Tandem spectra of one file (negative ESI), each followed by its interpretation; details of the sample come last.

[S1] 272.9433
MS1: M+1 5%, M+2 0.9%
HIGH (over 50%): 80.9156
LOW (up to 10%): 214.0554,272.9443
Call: Likely inorganic or metal-containing ion. RT 603 s.

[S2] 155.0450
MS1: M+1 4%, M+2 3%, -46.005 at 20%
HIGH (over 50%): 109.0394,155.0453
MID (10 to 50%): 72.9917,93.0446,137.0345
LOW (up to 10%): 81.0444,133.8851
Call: Neutral losses: H2O to 137.0345, CH2O2 to 109.0394. RT 497 s.

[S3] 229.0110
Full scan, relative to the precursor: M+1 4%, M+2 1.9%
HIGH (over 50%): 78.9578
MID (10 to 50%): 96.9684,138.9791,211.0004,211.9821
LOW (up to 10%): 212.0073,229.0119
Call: Neutral losses: H2O to 211.0004, C5H8O4 to 96.9684. Composition C5H10O8P-; not identified further. A better scan would help confirm this. RT 718 s.

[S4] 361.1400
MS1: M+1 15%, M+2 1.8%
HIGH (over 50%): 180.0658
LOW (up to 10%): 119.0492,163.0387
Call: Composition C18H21N2O6-; not identified further. Another ion of the same compound would help confirm this. RT 565 s.

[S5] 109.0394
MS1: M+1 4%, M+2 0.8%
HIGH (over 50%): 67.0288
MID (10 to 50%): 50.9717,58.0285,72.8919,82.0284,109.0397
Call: Neutral losses: HCN to 82.0284, C2H2O to 67.0288. RT 35 s.

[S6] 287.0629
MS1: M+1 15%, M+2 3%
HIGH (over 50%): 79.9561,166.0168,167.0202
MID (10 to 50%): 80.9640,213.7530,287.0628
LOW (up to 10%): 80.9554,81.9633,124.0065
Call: Ion formula probably C8H16NO8S-. The selected precursor is its M+1 isotope peak. RT 697 s.

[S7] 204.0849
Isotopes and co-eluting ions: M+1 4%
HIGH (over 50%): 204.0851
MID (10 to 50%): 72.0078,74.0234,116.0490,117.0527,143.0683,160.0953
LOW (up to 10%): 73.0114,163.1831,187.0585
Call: Neutral losses: NH3 to 187.0585, CO2 to 160.0953. RT 484 s.

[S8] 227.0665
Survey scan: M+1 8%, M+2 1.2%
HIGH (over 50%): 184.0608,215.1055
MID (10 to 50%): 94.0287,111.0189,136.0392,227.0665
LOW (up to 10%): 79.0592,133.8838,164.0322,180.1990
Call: Neutral losses: HNCO to 184.0608. Composition C9H11N2O5-; not identified further. A better scan would help confirm this. RT 313 s.

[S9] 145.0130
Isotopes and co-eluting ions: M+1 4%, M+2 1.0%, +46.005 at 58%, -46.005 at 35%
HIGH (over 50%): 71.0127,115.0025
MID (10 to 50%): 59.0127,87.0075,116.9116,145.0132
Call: Neutral losses: CH2O to 115.0025, C2H2O3 to 71.0127, C3H2O3 to 59.0127. RT 606 s.

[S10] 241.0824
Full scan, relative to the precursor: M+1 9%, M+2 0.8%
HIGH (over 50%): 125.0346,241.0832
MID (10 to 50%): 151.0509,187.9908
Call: Ion C10H13N2O5-, likely [M-H]- of C10H14N2O5; structure open. RT 261 s.

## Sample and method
Organism or sample type: Mus musculus
Instrument: Thermo Q Exactive HF hybrid Orbitrap
Study design: Neonatal mice were made hyperglycemic with streptozotocin to model phase I retinopathy of prematurity, and retinas at postnatal day 10 were compared with vehicle-injected controls. The study asks how hyperglycemia changes retinal amino acid and metabolite profiles.
Strain: C57BL/6J
Health: hyperglycemia-associated retinopathy (phase I ROP model)
Treatment: streptozotocin 50 mg/kg/day i.p. P1-P9
Material: Retina
Method: HILIC; SeQuant ZIC-pHILIC (150 x 2.1mm, 5um)
Time: postnatal day 10
Extract: 80% methanol
Dataset: Postnatal hyperglycemia alters amino acid profile in retinas
